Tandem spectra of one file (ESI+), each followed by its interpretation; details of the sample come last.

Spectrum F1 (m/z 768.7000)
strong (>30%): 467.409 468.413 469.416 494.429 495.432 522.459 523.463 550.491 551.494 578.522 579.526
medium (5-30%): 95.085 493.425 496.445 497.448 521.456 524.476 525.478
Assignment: Fragments with one fitting formula: 95.085 C7H11+. RT = 26.5 min

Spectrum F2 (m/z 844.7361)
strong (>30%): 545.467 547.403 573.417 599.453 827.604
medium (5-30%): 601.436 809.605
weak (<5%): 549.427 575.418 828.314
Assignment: Composition C53H98NO6+; not identified further. A better scan would help confirm this. Some main peaks are unassigned, so the spectrum may be mixed. RT = 26.6 min

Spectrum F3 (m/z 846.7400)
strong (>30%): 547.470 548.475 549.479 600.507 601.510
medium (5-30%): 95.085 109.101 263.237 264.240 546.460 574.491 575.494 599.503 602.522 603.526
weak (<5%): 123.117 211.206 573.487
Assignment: Fragments with one fitting formula: 109.101 C8H13+, 95.085 C7H11+. RT = 26.7 min

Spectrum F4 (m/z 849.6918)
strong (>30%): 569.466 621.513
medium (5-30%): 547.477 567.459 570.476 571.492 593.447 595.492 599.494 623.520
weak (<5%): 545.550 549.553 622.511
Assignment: Composition C53H94NaO6+; not identified further. A better scan would help confirm this. RT = 26.7 min

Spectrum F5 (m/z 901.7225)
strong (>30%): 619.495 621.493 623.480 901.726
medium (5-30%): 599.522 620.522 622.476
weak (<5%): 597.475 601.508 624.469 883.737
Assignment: Composition C57H98NaO6+; not identified further. A better scan would help confirm this. RT = 26.8 min

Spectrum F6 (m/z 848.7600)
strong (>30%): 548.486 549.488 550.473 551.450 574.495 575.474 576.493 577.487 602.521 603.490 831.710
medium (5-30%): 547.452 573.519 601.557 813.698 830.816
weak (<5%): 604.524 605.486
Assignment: Ion formula probably C53H100NO6+. The selected precursor is its M+2 isotope peak. RT = 27.1 min

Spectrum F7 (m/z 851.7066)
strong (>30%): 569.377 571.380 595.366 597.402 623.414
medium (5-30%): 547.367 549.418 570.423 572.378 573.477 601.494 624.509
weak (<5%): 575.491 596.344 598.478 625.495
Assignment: Composition C53H96NaO6+; not identified further. A better scan would help confirm this. RT = 27.1 min

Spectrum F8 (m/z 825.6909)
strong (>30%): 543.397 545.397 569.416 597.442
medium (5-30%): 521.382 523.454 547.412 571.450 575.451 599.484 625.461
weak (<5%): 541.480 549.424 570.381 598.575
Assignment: Ion formula probably C51H94NaO6+. A better scan would help confirm this. RT = 27.2 min

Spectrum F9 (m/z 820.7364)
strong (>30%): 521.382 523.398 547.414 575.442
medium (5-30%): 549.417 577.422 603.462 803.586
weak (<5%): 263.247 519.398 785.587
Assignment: Ion formula probably C51H98NO6+. RT = 27.2 min

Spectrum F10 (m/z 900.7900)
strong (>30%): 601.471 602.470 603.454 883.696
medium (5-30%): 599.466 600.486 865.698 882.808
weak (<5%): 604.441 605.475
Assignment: Ion formula probably C57H104NO6+. The selected precursor is its M+2 isotope peak. RT = 27.2 min

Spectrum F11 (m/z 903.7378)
strong (>30%): 621.505 [C36H70NaO6+] 623.517
medium (5-30%): 599.531 601.538 [C36H73O6+] 622.530 624.514 625.538 885.808
weak (<5%): 597.494 602.528 603.543 604.524 647.525 886.768
Assignment: Composition C57H100NaO6+; not identified further. Likely class: Glycerolipids. Another ion of the same compound would help confirm this. Confidence 0.97. RT = 27.3 min

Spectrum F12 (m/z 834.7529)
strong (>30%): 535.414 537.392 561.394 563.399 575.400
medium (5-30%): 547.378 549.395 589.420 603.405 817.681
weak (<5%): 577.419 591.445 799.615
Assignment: Composition C52H100NO6+; not identified further. A better scan would help confirm this. Some main peaks are unassigned, so the spectrum may be mixed. RT = 27.3 min

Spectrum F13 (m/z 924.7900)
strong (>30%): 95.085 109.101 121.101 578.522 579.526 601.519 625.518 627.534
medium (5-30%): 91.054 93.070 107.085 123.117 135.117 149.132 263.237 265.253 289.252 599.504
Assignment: Ion formula probably C59H104NO6+. RT = 27.3 min

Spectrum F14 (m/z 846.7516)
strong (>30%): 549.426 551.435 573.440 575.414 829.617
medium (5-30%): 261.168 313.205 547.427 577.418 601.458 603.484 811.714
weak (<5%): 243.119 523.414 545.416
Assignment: Composition C53H100NO6+; not identified further. A better scan would help confirm this. Some main peaks are unassigned, so the spectrum may be mixed. RT = 27.4 min

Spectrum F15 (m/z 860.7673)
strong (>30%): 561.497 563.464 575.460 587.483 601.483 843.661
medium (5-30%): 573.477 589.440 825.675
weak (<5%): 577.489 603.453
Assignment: Ion formula probably C54H102NO6+. Some main peaks are unassigned, so the spectrum may be mixed. RT = 27.4 min

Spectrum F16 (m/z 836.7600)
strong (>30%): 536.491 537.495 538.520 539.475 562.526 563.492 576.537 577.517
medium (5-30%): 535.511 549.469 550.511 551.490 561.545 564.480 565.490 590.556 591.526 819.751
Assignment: Ion formula probably C52H100NO6+. The selected precursor is its M+2 isotope peak. RT = 27.4 min

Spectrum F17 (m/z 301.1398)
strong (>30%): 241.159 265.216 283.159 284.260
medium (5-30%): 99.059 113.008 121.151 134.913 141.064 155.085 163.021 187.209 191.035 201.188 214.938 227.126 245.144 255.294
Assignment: Composition C16H22NaO4+; not identified further. Another ion of the same compound would help confirm this. RT = 27.5 min

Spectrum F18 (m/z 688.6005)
strong (>30%): 369.302 [C25H39NO+•]
medium (5-30%): 671.500
weak (<5%): 368.405 670.761
Assignment: Ion formula probably C47H78NO2+. Confidence 0.53. RT = 27.5 min

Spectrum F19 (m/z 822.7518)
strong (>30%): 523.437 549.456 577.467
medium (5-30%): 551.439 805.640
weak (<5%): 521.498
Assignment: Ion formula probably C51H100NO6+. Some main peaks are unassigned, so the spectrum may be mixed. RT = 27.6 min

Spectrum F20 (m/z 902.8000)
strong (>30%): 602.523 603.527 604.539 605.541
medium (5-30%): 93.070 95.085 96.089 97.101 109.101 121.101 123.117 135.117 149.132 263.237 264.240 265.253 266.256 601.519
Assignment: Fragments with one fitting formula: 149.132 C11H17+, 135.117 C10H15+, 123.117 C9H15+, 121.101 C9H13+, 109.101 C8H13+, 97.101 C7H13+, 95.085 C7H11+, 93.070 C7H9+. RT = 27.6 min

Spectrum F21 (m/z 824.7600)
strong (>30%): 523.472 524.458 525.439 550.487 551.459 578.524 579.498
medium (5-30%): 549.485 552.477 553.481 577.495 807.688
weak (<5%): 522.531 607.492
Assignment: Ion formula probably C51H100NO6+. The selected precursor is its M+2 isotope peak. RT = 27.6 min

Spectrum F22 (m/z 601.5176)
strong (>30%): 95.085 [C7H11+] 601.519 [C39H69O4+ precursor]
medium (5-30%): 93.070 [C7H9+] 97.101 [C7H13+] 107.085 [C8H11+] 109.101 [C8H13+] 121.101 [C9H13+] 123.117 [C9H15+] 135.117 [C10H15+] 137.132 [C10H17+] 149.132 [C11H17+] 163.148 [C12H19+] 245.226 [C18H29+] 247.242 [C18H31+] 263.237 [C18H31O+] 265.252 [C18H33O+] 545.493 [C36H65O3+]
weak (<5%): 111.117 [C8H15+]
Assignment: Ion formula probably C39H69O4+. Confidence 0.85. RT = 27.7 min

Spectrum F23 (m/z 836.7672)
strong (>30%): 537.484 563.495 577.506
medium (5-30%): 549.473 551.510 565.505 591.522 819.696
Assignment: Composition C52H102NO6+; not identified further. A better scan would help confirm this. RT = 27.8 min

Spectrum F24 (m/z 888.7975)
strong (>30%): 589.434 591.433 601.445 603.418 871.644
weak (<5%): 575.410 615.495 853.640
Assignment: Composition C56H106NO6+; not identified further. A better scan would help confirm this. Some main peaks are unassigned, so the spectrum may be mixed. RT = 27.8 min

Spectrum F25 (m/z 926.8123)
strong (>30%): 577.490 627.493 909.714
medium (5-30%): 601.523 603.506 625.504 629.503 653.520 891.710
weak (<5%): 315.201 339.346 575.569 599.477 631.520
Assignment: Composition C59H108NO6+; not identified further. A better scan would help confirm this. Some main peaks are unassigned, so the spectrum may be mixed. RT = 27.8 min

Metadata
Sample origin: Homo sapiens
Acquired on: LTQ Velos ETD
Study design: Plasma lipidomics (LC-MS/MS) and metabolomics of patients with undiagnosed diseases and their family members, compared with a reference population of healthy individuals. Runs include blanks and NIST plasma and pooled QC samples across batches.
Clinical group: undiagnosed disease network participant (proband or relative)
Method: LC-MS/MS lipidomics, positive mode
Material: blood plasma
Project: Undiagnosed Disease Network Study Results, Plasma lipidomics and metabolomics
